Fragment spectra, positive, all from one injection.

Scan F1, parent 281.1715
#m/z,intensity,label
249.149,1000,
193.123,751,C12H17O2+
151.076,657,C9H11O2+
147.117,495,C11H15+
203.143,429,C14H19O+
207.138,355,C13H19O2+
175.148,334,C13H19+
221.153,334,C14H21O2+
163.112,318,C11H15O+
231.138,316,
161.133,314,C12H17+
161.096,312,C11H13O+
105.070,292,C8H9+
123.117,288,C9H15+
135.117,287,C10H15+
107.086,284,C8H11+
133.101,280,C10H13+
165.127,262,C11H17O+
191.107,246,
119.086,234,C9H11+
121.101,217,C9H13+
95.086,213,C7H11+
149.096,209,C10H13O+
81.071,193,C6H9+
223.132,188,C11H20NaO3+
175.112,179,C12H15O+
93.071,176,C7H9+
189.128,175,C13H17O+
Annotation: Ion formula probably C14H26NaO4+. The call may need more than this one scan. Estimated probability 0.50. Elutes at 341 s.

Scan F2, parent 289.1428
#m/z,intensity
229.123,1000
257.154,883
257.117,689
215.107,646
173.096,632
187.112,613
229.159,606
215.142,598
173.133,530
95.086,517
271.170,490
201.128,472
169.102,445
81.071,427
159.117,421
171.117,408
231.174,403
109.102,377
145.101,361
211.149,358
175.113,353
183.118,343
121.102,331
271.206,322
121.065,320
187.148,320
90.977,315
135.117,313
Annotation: Mass differences fit CH4O to 257.117, C2H4O2 to 229.123, C2H2O3 to 215.142. Low-mass fragments fit 173.133 C13H17+, 171.117 C13H15+, 169.102 C13H13+, 159.117 C12H15+, 145.101 C11H13+, 135.117 C10H15+, 121.102 C9H13+, 109.102 C8H13+, 95.086 C7H11+, 81.071 C6H9+. Formula: undetermined. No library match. Elutes at 344 s.

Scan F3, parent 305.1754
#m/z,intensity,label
305.175,1000,precursor
245.117,438,
245.154,404,C16H21O2+
273.150,365,C17H21O3+
273.114,337,
171.117,335,C13H15+
185.097,320,C13H13O+
227.143,316,C16H19O+
287.166,315,C18H23O3+
199.112,314,C14H15O+
231.137,295,
213.128,266,C15H17O+
185.133,264,C14H17+
213.092,261,
231.101,257,C14H15O3+
157.101,233,C12H13+
143.086,233,C11H11+
119.086,232,C9H11+
227.107,219,C15H15O2+
287.202,210,
107.086,207,C8H11+
203.106,193,C13H15O2+
95.086,190,C7H11+
175.112,190,C12H15O+
81.071,177,C6H9+
91.055,176,C7H7+
145.101,176,C11H13+
133.101,175,C10H13+
Annotation: Ion formula C18H25O4+; adduct and structure open. Estimated probability 1.00. Elutes at 310 s.

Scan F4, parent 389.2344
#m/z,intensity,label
389.233,1000,precursor
357.207,717,C22H29O4+
371.225,571,C23H31O4+
95.086,555,C7H11+
311.202,541,C21H27O2+
107.086,537,C8H11+
121.102,517,C9H13+
133.102,489,C10H13+
119.086,483,C9H11+
159.117,429,C12H15+
357.170,420,
109.102,417,C8H13+
161.097,413,C11H13O+
297.149,408,
145.101,407,C11H13+
311.165,402,C20H23O3+
269.154,397,C18H21O2+
199.113,396,C14H15O+
149.097,387,C10H13O+
151.076,384,C9H11O2+
123.117,381,C9H15+
187.113,374,C13H15O+
147.117,373,C11H15+
157.101,371,C12H13+
251.144,367,
135.081,361,C9H11O+
329.175,355,C20H25O4+
283.170,324,C19H23O2+
Annotation: Ion formula probably C23H33O5+. A better scan would help confirm this. Estimated probability 0.72. Elutes at 320 s.

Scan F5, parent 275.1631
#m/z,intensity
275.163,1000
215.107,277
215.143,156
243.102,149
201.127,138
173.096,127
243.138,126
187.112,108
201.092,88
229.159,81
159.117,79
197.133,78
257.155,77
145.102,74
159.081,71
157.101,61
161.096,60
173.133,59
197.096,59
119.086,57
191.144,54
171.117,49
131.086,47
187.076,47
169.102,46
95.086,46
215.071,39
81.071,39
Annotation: Mass differences fit CH4O to 243.138, CH2O2 to 229.159, C2H4O2 to 215.143. Low-mass fragments fit 173.133 C13H17+, 171.117 C13H15+, 169.102 C13H13+, 159.117 C12H15+, 157.101 C12H13+, 145.102 C11H13+, 131.086 C10H11+, 119.086 C9H11+, 95.086 C7H11+, 81.071 C6H9+. Formula: undetermined. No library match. Elutes at 312 s.

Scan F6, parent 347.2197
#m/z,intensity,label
347.222,1000,precursor
287.165,801,C18H23O3+
315.196,797,C20H27O3+
329.212,785,C21H29O3+
315.159,762,
297.185,755,C20H25O2+
107.086,676,C8H11+
269.155,671,C18H21O2+
255.139,633,
213.128,570,C15H17O+
133.102,536,C10H13+
297.150,514,
119.086,514,C9H11+
245.118,507,C15H17O3+
227.142,504,
269.190,484,C19H25O+
81.071,481,C6H9+
145.102,451,C11H13+
195.117,440,
241.123,435,
329.175,434,
159.117,429,C12H15+
273.150,422,C17H21O3+
135.081,421,C9H11O+
93.070,419,C7H9+
105.070,408,C8H9+
95.086,405,C7H11+
227.107,381,
Annotation: Ion formula probably C21H31O4+. Estimated probability 0.84. Elutes at 324 s.

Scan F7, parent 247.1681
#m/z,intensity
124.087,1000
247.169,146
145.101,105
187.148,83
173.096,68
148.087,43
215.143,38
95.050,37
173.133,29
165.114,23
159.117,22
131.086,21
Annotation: Ion formula C16H23O2+; adduct and structure open. Elutes at 352 s.

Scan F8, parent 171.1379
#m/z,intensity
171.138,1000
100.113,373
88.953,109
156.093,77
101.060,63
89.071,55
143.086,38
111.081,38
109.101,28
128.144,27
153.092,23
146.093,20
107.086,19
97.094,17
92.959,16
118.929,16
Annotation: Ion C10H19O2+, likely [M+H]+ of C10H18O2; structure open. Elutes at 342 s.

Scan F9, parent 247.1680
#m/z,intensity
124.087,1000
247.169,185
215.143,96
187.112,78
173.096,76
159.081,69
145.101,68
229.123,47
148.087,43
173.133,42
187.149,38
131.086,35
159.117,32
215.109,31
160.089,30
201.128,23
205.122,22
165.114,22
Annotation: Ion formula C16H23O2+; adduct and structure open. Elutes at 323 s.

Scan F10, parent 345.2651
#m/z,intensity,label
277.216,1000,C18H29O2+
113.097,711,C7H13O+
95.086,649,C7H11+
121.102,613,C9H13+
85.102,546,C6H13+
309.243,540,C19H33O3+
139.112,453,C9H15O+
93.070,409,C7H9+
165.128,402,C11H17O+
81.071,354,C6H9+
147.117,324,C11H15+
295.227,315,C18H31O3+
149.096,290,C10H13O+
107.086,275,C8H11+
183.138,256,C11H19O2+
185.118,227,C10H17O3+
125.096,188,C8H13O+
105.071,186,C8H9+
131.086,168,C10H11+
217.143,164,
119.086,161,C9H11+
193.123,161,
313.181,158,
155.106,157,C9H15O2+
79.055,155,C6H7+
133.102,150,C10H13+
259.206,146,C18H27O+
157.101,140,C12H13+
Annotation: Tentatively the lipid FA 18:1;O3 methyl ester (C19H36O5, [M+H]+). Estimated probability 0.54. Elutes at 349 s.

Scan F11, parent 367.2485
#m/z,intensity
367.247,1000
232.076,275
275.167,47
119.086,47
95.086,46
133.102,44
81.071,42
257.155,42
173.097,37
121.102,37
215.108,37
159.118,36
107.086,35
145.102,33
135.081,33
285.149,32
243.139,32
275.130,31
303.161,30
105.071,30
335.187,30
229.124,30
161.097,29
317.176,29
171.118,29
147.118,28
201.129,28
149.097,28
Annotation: Ion formula probably C21H35O5+. A better scan would help confirm this. Elutes at 319 s.

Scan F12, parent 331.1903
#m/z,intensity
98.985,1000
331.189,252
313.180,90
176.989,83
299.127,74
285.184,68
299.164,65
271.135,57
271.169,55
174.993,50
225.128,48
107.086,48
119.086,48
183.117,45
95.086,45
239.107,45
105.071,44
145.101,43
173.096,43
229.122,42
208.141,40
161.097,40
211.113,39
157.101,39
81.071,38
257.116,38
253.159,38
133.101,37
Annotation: Ion formula C20H27O4+; adduct and structure open. A better scan would help confirm this. Some main peaks are unassigned, so the spectrum may be mixed. Elutes at 309 s.

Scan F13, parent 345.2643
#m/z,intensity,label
277.217,1000,C18H29O2+
295.227,644,C18H31O3+
113.097,610,C7H13O+
85.102,602,C6H13+
95.086,501,C7H11+
121.101,485,C9H13+
139.112,457,C9H15O+
81.071,367,C6H9+
107.086,352,C8H11+
309.243,347,C19H33O3+
149.096,344,C10H13O+
313.180,335,
93.070,316,C7H9+
185.118,289,C10H17O3+
125.096,256,C8H13O+
147.117,246,C11H15+
165.128,238,C11H17O+
105.070,237,C8H9+
264.131,231,
183.139,231,C11H19O2+
109.102,230,C8H13+
133.101,224,C10H13+
119.086,219,C9H11+
97.102,208,C7H13+
79.055,196,C6H7+
141.128,195,C9H17O+
253.123,179,
313.144,174,
Annotation: Tentatively the lipid FA 18:1;O3 methyl ester (C19H36O5, [M+H]+). Estimated probability 0.53. Elutes at 318 s.

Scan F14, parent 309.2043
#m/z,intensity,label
163.112,1000,C11H15O+
129.055,565,C6H9O3+
259.133,554,
101.060,510,C5H9O2+
277.144,461,
231.138,425,C15H19O2+
145.101,409,C11H13+
249.149,383,C15H21O3+
217.122,179,
189.128,176,C13H17O+
245.154,173,C16H21O2+
107.086,165,C8H11+
135.117,153,C10H15+
119.086,139,C9H11+
121.102,137,C9H13+
171.117,134,
93.071,121,C7H9+
133.101,113,C10H13+
259.170,111,C17H23O2+
189.091,111,
175.112,111,C12H15O+
199.112,103,
157.102,99,C12H13+
179.107,98,C11H15O2+
161.096,98,C11H13O+
217.157,98,
135.080,93,C9H11O+
191.107,92,C12H15O2+
Annotation: Ion formula probably C18H29O4+. A better scan would help confirm this. Estimated probability 0.72. Elutes at 322 s.

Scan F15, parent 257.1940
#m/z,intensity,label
257.193,1000,precursor
95.086,115,C7H11+
81.071,111,C6H9+
97.102,90,C7H13+
109.102,90,C8H13+
123.117,73,C9H15+
137.133,70,C10H17+
83.086,62,C6H11+
193.122,56,
197.133,50,
77.006,48,C2H5OS+
111.117,48,C8H15+
225.091,46,
165.128,36,C11H17O+
91.022,36,C3H7OS+
121.101,34,C9H13+
105.037,33,C4H9OS+
147.118,31,
225.128,29,
197.097,29,
151.148,28,C11H19+
125.133,27,C9H17+
119.053,24,C5H11OS+
169.102,24,
119.086,24,C9H11+
183.118,23,
207.211,23,C15H27+
229.122,23,
Annotation: Ion C15H29OS+, likely [M+H]+ of C15H28OS; structure open. Estimated probability 0.84. Elutes at 347 s.

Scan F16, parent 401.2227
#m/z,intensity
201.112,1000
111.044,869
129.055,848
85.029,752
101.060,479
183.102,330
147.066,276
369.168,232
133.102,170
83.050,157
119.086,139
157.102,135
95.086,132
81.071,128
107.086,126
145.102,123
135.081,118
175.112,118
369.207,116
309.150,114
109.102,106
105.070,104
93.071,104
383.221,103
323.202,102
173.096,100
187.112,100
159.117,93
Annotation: The ion at 201.112 would be the monomer if this is a proton-bound dimer. Low-mass fragments fit 159.117 C12H15+, 157.102 C12H13+, 145.102 C11H13+, 133.102 C10H13+, 119.086 C9H11+, 109.102 C8H13+, 107.086 C8H11+, 105.070 C8H9+, 101.060 C5H9O2+, 95.086 C7H11+, 93.071 C7H9+, 85.029 C4H5O2+, 83.050 C5H7O+, 81.071 C6H9+. Formula: undetermined. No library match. Elutes at 317 s.

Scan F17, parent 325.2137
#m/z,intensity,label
131.107,1000,C7H15O2+
251.144,960,C18H19O+
213.089,675,
293.149,254,
233.154,154,C15H21O2+
82.990,129,
209.117,120,
133.102,103,C10H13+
243.139,101,C16H19O2+
187.149,100,C14H19+
121.102,99,C9H13+
159.117,98,C12H15+
145.102,92,C11H13+
123.021,81,
261.149,80,
173.133,78,C13H17+
107.086,75,C8H11+
188.152,74,
325.217,73,precursor
247.170,72,C16H23O2+
215.143,69,
81.070,69,C6H9+
109.102,68,C8H13+
119.086,67,C9H11+
173.097,64,C12H13O+
197.133,61,C15H17+
95.086,59,C7H11+
237.111,58,
Annotation: Ion formula probably C22H29O2+. Estimated probability 0.74. Elutes at 350 s.

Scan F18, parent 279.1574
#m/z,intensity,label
219.138,1000,C14H19O2+
247.169,797,
173.133,769,C13H17+
187.112,756,C13H15O+
159.117,652,C12H15+
247.133,648,C15H19O3+
145.101,531,C11H13+
205.123,525,C13H17O2+
219.174,491,
173.097,451,C12H13O+
229.159,444,
261.149,410,C16H21O3+
233.154,378,C15H21O2+
201.127,349,C14H17O+
121.102,322,C9H13+
119.086,315,C9H11+
95.086,309,C7H11+
215.107,308,C14H15O2+
109.102,304,C8H13+
163.112,293,C11H15O+
107.086,287,C8H11+
187.148,287,C14H19+
261.185,287,
201.163,277,C15H21+
133.101,273,C10H13+
149.096,260,C10H13O+
191.142,258,
131.085,244,C10H11+
Annotation: Ion C16H23O4+, likely [M+H]+ of C16H22O4; structure open. Estimated probability 0.83. Elutes at 338 s.

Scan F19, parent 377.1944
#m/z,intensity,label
377.195,1000,precursor
345.171,547,C20H25O5+
285.151,447,C18H21O3+
119.086,396,C9H11+
299.166,366,C19H23O3+
327.197,363,
345.207,361,
359.224,342,
109.101,341,C8H13+
121.102,333,C9H13+
107.086,327,C8H11+
239.144,314,C17H19O+
299.202,311,C20H27O2+
243.140,307,C16H19O2+
257.155,307,C17H21O2+
145.102,298,C11H13+
131.086,290,C10H11+
109.066,285,C7H9O+
285.186,282,C19H25O2+
81.071,279,C6H9+
105.071,277,C8H9+
95.087,274,C7H11+
225.129,274,C16H17O+
161.097,272,C11H13O+
93.071,267,C7H9+
123.081,265,C8H11O+
317.177,254,C19H25O4+
135.118,254,C10H15+
Annotation: Ion C21H29O6+, likely [M+H]+ of C21H28O6; structure open. Estimated probability 0.84. Elutes at 315 s.

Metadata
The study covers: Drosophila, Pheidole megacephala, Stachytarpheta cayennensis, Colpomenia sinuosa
Instrument: Q Exactive
Material: seawater dissolved organic matter
Method: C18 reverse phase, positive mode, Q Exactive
Extract: methanol (100%)
Latitude and longitude as deposited: 21.64 N, 158.06 W
Title: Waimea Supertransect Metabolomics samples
